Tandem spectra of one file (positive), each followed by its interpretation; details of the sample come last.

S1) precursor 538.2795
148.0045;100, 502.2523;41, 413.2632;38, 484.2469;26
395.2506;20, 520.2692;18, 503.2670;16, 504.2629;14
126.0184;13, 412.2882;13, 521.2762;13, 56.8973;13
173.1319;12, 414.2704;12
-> C26H45NNaO7S+; most likely C26H45NO7S as [M+Na]+. No structure assigned. Class: Steroids and steroid derivatives. (p = 0.77). Elutes at 4.5 min.
Peaks:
  126.0184 C5H4NO3+
  148.0045 C2H7NNaO3S+
  173.1319 C13H17+
  395.2506 C22H37NO3S+•
  412.2882 C23H42NO3S+ loss of C3H3NaO4
  520.2692 C26H43NNaO6S+ loss of H2O
  521.2762 C26H44NNaO6S+•

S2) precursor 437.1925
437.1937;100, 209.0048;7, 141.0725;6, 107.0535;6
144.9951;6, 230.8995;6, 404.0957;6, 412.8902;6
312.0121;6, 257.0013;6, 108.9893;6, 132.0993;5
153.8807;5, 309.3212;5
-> Ion formula probably C24H30NaO6+. Elutes at 6.1 min.

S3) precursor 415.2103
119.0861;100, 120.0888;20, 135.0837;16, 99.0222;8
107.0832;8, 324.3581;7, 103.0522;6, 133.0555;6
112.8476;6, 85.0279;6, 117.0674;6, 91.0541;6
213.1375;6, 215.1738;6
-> C24H31O6+; most likely C24H30O6 as [M+H]+. No structure assigned. (p = 0.79). Elutes at 6.1 min.
Peaks:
  85.0279 C4H5O2+
  91.0541 C7H7+
  119.0861 C9H11+
Chance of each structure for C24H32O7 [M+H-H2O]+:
  COCC(Cc1ccc(OC)c(OC)c1)C(COC)Cc1cc(OC)c2c(c1)OCO2, p=13%
  none of these, p=87%

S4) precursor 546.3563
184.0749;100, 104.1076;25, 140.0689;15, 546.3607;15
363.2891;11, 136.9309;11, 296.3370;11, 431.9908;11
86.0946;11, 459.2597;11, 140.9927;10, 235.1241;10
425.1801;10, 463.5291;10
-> Likely the lipid LPC 20:3 (C28H52NO7P, [M+H]+). (p = 0.71). Elutes at 6.8 min.
Peaks:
  104.1076 C5H14NO+
  363.2891 C23H39O3+ loss of C5H14NO4P
  546.3607 C28H53NO7P+ (precursor)

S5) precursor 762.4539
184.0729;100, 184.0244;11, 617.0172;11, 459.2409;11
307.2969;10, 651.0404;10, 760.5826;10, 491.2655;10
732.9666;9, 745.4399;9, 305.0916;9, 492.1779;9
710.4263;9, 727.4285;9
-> Ion formula probably C38H69NO12P+. (p = 0.58). Elutes at 6.9 min.
Peaks:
  184.0244 C7H6NO5+
  710.4263 C34H65NO12P+ loss of C4H4

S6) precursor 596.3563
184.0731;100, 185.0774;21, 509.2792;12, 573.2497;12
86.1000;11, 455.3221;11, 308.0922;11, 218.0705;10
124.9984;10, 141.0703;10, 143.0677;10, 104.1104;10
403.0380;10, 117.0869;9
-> Tentatively the lipid PC 20:1;O2 (C28H54NO10P, [M+H]+). (p = 0.61). Elutes at 7.0 min.
Peaks:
  141.0703 C11H9+

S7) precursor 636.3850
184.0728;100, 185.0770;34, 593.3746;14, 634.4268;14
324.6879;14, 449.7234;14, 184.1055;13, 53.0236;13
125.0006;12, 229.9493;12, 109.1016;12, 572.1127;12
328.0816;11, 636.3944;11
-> Ion formula probably C31H59NO10P+. Elutes at 7.0 min.

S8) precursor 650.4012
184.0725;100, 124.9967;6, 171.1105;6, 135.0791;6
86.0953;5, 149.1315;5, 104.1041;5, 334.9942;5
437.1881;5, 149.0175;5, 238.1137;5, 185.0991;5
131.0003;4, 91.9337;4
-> Likely the lipid PC 24:2;O2 (C32H60NO10P, [M+H]+). (p = 0.74). Elutes at 7.0 min.
Peaks:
  149.1315 C11H17+

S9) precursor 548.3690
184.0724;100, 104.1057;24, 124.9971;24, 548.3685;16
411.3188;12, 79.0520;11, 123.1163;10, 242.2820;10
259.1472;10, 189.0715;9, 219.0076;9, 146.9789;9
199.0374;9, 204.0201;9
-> Tentatively the lipid LPC 20:2 or its isomer PC O-20:2 (C28H54NO7P, [M+H]+). (p = 0.57). Elutes at 7.1 min.
Peaks:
  123.1163 C9H15+
  199.0374 C5H12O6P+
  548.3685 C28H55NO7P+ (precursor)

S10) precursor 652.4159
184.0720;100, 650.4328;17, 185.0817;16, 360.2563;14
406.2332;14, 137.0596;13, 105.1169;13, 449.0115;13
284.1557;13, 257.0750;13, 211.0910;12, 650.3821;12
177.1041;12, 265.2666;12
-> Ion formula probably C32H63NO10P+. A better scan would help confirm this. (p = 0.76). Elutes at 7.3 min.
Peaks:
  137.0596 C8H9O2+
  185.0817 C9H13O4+
  406.2332 C19H37NO6P+

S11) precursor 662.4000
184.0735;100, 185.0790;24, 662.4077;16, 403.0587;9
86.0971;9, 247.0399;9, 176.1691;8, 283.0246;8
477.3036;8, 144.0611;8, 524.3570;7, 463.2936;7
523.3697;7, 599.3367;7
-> Ion formula probably C33H61NO10P+. Elutes at 7.4 min.
Peaks:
  86.0971 C5H12N+
  524.3570 C29H50NO7+ loss of C4H11O3P
  599.3367 C31H52O9P+ loss of C2H9NO
  662.4077 C33H61NO10P+ (precursor)

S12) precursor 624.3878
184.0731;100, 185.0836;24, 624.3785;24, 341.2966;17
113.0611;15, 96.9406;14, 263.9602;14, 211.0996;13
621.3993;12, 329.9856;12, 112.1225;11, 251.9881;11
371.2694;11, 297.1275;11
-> Ion formula probably C30H59NO10P+. (p = 0.57). Elutes at 7.6 min.
Peaks:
  185.0836 C12H11NO+•
  211.0996 C14H13NO+•
  297.1275 C22H17O+
  371.2694 C21H40O3P+

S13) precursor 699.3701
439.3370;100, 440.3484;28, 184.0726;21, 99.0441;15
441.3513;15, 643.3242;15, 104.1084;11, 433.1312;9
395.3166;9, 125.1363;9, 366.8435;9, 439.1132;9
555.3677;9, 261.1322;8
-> Ion formula probably C37H56NaO11+. (p = 0.53). Elutes at 7.6 min.
Peaks:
  99.0441 C5H7O2+
  395.3166 C24H43O4+
  439.3370 C24H48NaO5+

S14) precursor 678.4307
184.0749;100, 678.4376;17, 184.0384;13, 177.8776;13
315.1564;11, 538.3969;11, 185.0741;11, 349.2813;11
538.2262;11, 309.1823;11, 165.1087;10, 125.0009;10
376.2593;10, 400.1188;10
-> Unknown. Elutes at 7.7 min.

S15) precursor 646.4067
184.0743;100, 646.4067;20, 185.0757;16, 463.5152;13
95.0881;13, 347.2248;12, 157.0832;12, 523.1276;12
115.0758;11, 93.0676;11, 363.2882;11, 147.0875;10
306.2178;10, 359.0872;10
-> Ion formula probably C33H61NO9P+. Class: Glycerophospholipids. (p = 0.64). Elutes at 7.7 min.
Peaks:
  115.0758 C6H11O2+
  306.2178 C15H33NO3P+
  347.2248 C24H29NO+•
  363.2882 C23H39O3+
  646.4067 C33H61NO9P+ (precursor)

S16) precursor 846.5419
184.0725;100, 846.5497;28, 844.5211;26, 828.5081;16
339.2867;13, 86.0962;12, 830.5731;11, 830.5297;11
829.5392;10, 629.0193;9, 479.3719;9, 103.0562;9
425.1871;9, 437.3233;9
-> Ion formula probably C44H81NO12P+. A better scan would help confirm this. (p = 0.78). Elutes at 7.7 min.
Peaks:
  86.0962 C5H12N+
  425.1871 C25H30O4P+
  479.3719 C29H51O5+
  830.5297 C44H79O12P+•
  846.5497 C44H81NO12P+ (precursor)

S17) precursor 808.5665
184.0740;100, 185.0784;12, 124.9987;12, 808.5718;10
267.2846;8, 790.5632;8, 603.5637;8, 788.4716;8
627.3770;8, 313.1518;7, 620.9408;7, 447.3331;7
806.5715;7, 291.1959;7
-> [M+H]+ of C42H82NO11P; a weak lead is CCCCCCCCCCCCCCCC(=O)OCC(COP(=O)([O-])OCC[N+](C)(C)C)OC(=O)CCCCCCCC1OOC(CCCCCCCC)O1 or something close to it. Class: Glycerophospholipids. (p = 0.59). Elutes at 7.9 min.
Peaks:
  291.1959 C18H27O3+
  447.3331 C24H47O7+
  790.5632 C42H81NO10P+ loss of H2O
  808.5718 C42H83NO11P+ (precursor)
Chance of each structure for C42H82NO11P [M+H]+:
  CCCCCCCCCCCCCCCC(=O)OCC(COP(=O)([O-])OCC[N+](C)(C)C)OC(=O)CCCCCCCC1OOC(CCCCCCCC)O1, p=59%
  none of these, p=41%

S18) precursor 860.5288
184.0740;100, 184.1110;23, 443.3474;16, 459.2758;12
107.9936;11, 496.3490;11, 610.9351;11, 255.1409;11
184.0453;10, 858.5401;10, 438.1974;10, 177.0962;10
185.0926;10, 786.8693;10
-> Ion formula probably C44H79NO13P+. A better scan would help confirm this. (p = 0.77). Elutes at 7.9 min.
Peaks:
  107.9936 CH2NO5+
  184.0453 C4H10NO7+
  184.1110 C13H14N+
  185.0926 C6H18O4P+
  459.2758 C27H39O6+
  496.3490 C24H50NO9+

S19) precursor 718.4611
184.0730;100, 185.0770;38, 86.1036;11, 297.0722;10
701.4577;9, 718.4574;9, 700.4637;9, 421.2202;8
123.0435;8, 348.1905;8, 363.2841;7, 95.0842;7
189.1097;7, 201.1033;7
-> Tentatively the lipid PS 31:2 (C37H68NO10P, [M+H]+). A better scan would help confirm this. (p = 0.68). Elutes at 8.1 min.
Peaks:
  123.0435 C7H7O2+
  297.0722 C10H18O8P+
  421.2202 C16H38O10P+
  718.4574 C37H69NO10P+ (precursor)

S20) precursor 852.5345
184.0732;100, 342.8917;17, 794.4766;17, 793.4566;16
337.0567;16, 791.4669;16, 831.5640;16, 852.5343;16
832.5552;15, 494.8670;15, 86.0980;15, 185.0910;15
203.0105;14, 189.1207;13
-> Tentatively the lipid PC 38:7;O3 (C46H78NO11P, [M+H]+). A better scan would help confirm this. (p = 0.54). Elutes at 8.1 min.
Peaks:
  203.0105 C7H8O5P+
  794.4766 C43H71O11P+•
  852.5343 C46H79NO11P+ (precursor)

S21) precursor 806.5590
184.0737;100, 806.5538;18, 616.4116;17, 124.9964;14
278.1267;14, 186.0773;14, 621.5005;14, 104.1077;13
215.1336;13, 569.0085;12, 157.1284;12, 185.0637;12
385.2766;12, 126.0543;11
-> Ion formula probably C42H81NO11P+. A better scan would help confirm this. (p = 0.79). Elutes at 8.2 min.
Peaks:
  104.1077 C5H14NO+
  126.0543 C6H8NO2+
  385.2766 C28H35N+•
  616.4116 C33H61O8P+•
  621.5005 C38H70O4P+ loss of C4H11NO7
  806.5538 C42H81NO11P+ (precursor)

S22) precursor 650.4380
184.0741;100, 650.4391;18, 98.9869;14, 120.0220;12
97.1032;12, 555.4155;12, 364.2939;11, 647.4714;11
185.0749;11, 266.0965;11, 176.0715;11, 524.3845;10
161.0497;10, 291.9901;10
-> C33H65NO9P+; most likely C33H64NO9P as [M+H]+. No structure assigned. Class: Glycerophospholipids. (p = 0.86). Elutes at 8.2 min.
Peaks:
  176.0715 C10H10NO2+
  524.3845 C30H55NO4P+ loss of C3H10O5
  555.4155 C32H60O5P+ loss of CH5NO4
  650.4391 C33H65NO9P+ (precursor)

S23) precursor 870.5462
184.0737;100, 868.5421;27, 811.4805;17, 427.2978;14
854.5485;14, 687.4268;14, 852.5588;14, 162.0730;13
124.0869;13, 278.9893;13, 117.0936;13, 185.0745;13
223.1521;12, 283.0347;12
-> Ion formula C46H81NO12P+; adduct and structure open. A better scan would help confirm this. Elutes at 8.2 min.

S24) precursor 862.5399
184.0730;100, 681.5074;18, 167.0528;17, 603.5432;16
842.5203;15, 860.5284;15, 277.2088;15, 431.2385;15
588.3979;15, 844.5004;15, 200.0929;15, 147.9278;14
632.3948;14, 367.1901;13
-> Ion formula probably C44H81NO13P+. A better scan would help confirm this. (p = 0.80). Elutes at 8.2 min.
Peaks:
  200.0929 C9H14NO4+
  632.3948 C32H59NO9P+

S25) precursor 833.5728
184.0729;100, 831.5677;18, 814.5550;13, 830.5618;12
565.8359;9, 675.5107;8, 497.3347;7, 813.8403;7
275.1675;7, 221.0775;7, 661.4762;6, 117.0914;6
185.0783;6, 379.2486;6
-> C44H83NO11P+; most likely C44H82NO11P as [M+H]+. No structure assigned. The selected precursor is its M+1 isotope peak. (p = 0.73). Elutes at 8.3 min.

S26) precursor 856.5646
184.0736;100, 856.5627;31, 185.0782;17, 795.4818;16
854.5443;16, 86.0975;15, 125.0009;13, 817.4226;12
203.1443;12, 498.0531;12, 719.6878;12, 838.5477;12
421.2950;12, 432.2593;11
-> Ion formula probably C46H83NO11P+. Elutes at 8.3 min.

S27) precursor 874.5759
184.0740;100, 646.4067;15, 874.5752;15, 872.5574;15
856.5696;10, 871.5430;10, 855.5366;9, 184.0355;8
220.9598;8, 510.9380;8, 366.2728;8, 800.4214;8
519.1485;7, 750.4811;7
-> Ion formula probably C46H85NO12P+. (p = 0.59). Elutes at 8.3 min.
Peaks:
  646.4067 C33H61NO9P+
  856.5696 C46H83NO11P+ loss of H2O
  874.5752 C46H85NO12P+ (precursor)

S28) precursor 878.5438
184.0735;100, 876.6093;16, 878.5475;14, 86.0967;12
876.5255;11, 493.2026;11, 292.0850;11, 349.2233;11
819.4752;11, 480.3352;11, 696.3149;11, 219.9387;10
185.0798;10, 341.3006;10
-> Mass differences fit C3H9N to 819.4752. By mass alone: 86.0967 C5H12N+. Elutes at 8.4 min.

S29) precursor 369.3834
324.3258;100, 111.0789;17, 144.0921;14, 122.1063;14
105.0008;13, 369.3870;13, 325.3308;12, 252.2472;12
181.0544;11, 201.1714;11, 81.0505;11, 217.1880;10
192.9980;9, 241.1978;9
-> C23H49N2O+; most likely C23H48N2O as [M+H]+. No structure assigned. Elutes at 8.4 min.

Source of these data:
Species: Mus musculus
Mass spectrometer: maXis
Preparation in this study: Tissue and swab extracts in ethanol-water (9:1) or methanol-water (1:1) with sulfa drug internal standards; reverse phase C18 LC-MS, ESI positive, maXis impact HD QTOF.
Extract: methanol-water (1:1)
Sex: female
Genotype: germ free
Health: healthy
Method: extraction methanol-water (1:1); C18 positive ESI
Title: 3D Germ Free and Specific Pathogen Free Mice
Keywords: mouse
